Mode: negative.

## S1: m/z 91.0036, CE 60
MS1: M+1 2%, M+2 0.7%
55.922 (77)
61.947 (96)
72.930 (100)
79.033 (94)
Best ion formula, uncertain: C2H3O4-. Much of the strong signal is not assigned to this ion. Eluted at 89 s.

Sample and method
Source: Quercus ilex
MS platform: Thermo Q Exactive Orbitrap
Treatment: control (watered, not inoculated)
Method: negative mode
Time: day 12
Material: leaf
This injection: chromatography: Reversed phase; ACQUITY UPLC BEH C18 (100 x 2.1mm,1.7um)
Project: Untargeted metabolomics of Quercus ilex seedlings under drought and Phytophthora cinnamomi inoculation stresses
